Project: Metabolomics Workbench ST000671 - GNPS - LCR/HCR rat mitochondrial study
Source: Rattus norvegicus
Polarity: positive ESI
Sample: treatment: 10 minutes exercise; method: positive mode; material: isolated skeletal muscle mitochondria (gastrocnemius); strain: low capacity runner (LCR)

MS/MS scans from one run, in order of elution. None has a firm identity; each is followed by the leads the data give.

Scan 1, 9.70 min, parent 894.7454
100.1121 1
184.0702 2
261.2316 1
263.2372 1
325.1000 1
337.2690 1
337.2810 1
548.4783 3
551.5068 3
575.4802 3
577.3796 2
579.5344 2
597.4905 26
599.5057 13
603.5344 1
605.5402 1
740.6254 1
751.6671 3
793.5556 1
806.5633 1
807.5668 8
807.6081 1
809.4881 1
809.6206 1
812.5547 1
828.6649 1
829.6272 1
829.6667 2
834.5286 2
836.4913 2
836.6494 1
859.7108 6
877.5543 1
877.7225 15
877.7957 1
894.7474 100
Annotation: Best ion formula, uncertain: C57H98NO6+. The selected precursor is its M+2 isotope peak. (p = 0.77)

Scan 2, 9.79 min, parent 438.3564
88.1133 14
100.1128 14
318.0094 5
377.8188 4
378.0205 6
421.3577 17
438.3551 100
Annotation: Fragments with one fitting formula: 100.1128 C6H14N+, 88.1133 C5H14N+. Formula candidates: C26H48NO4+ (score 0.41, explains 63%).

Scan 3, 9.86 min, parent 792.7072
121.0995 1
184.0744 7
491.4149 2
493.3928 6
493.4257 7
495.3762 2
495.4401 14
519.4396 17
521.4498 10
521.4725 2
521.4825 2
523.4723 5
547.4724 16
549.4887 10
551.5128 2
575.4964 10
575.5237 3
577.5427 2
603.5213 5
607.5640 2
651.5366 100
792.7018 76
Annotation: Ion formula C49H94NO6+; adduct and structure open.

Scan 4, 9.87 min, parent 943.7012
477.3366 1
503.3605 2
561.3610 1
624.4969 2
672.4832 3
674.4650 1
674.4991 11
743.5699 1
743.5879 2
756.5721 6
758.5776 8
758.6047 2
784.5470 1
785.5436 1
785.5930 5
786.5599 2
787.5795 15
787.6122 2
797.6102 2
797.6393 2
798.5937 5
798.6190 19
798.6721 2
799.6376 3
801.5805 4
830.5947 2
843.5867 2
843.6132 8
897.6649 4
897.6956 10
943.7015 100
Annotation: Precursor loses CH2O2 to 897.6956, C2H6O to 897.6649.

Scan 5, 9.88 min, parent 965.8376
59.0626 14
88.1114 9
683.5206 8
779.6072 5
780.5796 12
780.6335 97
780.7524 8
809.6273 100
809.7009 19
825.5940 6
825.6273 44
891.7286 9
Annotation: Best ion formula, uncertain: C62H110NO6+. The selected precursor is its M+1 isotope peak.

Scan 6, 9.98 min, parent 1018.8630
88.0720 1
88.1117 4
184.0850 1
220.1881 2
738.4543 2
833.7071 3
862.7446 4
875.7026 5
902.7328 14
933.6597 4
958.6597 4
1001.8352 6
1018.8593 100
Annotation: Precursor loses NH3 to 1001.8352. Fragments with one fitting formula: 88.1117 C5H14N+.

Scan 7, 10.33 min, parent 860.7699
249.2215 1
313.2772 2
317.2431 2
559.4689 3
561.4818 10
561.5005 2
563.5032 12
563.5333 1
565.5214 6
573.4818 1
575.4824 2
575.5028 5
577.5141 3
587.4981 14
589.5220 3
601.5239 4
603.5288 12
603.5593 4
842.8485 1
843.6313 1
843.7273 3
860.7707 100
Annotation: Ion formula C54H102NO6+; adduct and structure open.

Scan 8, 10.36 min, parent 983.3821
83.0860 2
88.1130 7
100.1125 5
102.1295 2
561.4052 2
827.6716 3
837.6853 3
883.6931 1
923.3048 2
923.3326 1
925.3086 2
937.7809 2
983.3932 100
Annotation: Fragments with one fitting formula: 100.1125 C6H14N+, 88.1130 C5H14N+, 83.0860 C6H11+.

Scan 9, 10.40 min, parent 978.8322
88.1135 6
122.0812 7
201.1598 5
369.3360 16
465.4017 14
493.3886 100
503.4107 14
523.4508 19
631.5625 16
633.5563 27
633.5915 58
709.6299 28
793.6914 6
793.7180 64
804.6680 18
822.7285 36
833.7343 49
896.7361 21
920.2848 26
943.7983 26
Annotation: Precursor loses H2O + NH3 to 943.7983. Fragments with one fitting formula: 122.0812 C4H12NO3+.

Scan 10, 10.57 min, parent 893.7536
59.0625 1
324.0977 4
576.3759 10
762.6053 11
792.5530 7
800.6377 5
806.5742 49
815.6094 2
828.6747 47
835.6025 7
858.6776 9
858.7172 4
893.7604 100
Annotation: Ion formula C56H102NaO6+; adduct and structure open. This ion alone may not settle the call.

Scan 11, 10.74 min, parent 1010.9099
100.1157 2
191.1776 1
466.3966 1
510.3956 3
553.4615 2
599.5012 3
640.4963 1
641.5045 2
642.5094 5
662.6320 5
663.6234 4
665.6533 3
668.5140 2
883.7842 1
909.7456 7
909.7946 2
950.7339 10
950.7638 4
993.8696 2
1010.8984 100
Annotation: Best ion formula, uncertain: C65H120NO6+.

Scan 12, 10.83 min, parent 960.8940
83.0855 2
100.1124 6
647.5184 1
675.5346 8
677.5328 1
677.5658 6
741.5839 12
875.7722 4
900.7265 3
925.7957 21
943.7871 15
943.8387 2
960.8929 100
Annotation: Best ion formula, uncertain: C61H118NO6+.

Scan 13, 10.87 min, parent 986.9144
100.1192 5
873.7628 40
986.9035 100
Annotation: Best ion formula, uncertain: C63H120NO6+. A better scan would help confirm this.

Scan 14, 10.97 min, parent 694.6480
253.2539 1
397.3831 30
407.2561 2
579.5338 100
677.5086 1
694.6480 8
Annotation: Formula candidates: C47H84NO2+ (score 0.79, explains 87%). Top candidate: [M+NH4]+ of C47H80O2.

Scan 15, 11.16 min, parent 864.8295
133.0829 2
141.1614 2
537.5255 4
563.5457 14
565.5560 37 C37H73O3+
577.5169 16
577.5504 2
579.5213 4
579.5446 6
591.5714 100 C39H75O3+
593.5939 2
619.5990 2
777.5632 3
782.5815 3
806.5719 12
847.6041 4
847.7711 2
847.8065 7 C55H107O5+ (loss of NH3)
847.8355 8
861.8375 3
864.8389 78 C55H110NO5+ (precursor)
Annotation: Best ion formula, uncertain: C55H110NO5+.
